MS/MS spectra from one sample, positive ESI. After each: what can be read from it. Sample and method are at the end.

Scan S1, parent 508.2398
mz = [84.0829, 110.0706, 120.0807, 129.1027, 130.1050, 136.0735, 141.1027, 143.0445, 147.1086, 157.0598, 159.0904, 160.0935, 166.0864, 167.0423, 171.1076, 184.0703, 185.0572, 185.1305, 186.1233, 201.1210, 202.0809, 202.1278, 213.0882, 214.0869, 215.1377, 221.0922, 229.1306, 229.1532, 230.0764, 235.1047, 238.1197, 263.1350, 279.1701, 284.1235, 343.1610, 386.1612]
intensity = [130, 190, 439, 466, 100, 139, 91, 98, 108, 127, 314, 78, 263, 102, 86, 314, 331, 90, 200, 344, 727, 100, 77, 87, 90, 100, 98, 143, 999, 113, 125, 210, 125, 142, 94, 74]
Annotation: Small ions: 157.0598 C6H9N2O3+, 143.0445 C5H7N2O3+, 120.0807 C8H10N+, 110.0706 C5H8N3+. Possible markers: 120.0807 (phenylalanine immonium), 110.0706 (histidine immonium). Eluted at 3.6 min.

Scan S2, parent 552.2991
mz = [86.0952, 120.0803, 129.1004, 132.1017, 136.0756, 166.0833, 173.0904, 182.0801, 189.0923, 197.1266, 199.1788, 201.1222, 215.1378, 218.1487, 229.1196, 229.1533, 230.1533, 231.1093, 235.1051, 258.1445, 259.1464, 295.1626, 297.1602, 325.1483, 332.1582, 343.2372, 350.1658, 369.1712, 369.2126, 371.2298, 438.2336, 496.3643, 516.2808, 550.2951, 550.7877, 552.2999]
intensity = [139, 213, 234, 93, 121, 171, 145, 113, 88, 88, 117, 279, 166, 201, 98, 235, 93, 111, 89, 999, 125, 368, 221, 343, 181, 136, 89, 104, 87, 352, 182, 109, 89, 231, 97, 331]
assignment = ["C5H12N+", "C8H10N+", "", "C6H14NO2+", "C8H10NO+", "", "", "C9H12NO3+", "", "", "", "C9H17N2O3+", "C10H19N2O3+", "C9H20N3O3+", "", "C11H21N2O3+", "C15H20NO+", "", "", "C11H20N3O4+", "", "C13H21N5O3+•", "", "", "", "C21H31N2O2+", "C12H24N5O7+", "", "C17H29N4O5+", "", "C20H32N5O6+", "", "C26H38N5O6+", "", "", "precursor"]
Annotation: Best ion formula, uncertain: C26H42N5O8+. This scan alone may not settle the call. Eluted at 3.6 min.

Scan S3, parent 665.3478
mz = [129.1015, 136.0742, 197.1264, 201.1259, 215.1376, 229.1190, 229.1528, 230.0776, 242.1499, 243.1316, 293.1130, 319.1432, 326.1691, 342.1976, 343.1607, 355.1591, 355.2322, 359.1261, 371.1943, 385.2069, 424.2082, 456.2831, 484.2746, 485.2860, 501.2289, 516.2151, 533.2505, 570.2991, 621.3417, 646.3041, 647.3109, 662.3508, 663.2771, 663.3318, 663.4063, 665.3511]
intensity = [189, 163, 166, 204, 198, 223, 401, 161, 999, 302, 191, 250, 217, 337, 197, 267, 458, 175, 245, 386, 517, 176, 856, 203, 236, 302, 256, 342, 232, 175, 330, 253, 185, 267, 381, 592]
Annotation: Precursor loses C6H12O6 to 485.2860. Small ions: 129.1015 C6H13N2O+. Eluted at 3.6 min.

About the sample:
Organism: Homo sapiens
MS platform: maXis
Clinical group: cystic fibrosis
Extract: ethyl acetate and methanol
Method: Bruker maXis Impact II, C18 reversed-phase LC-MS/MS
Material: sputum
Dataset: Longitudinal CF Sputum Samples
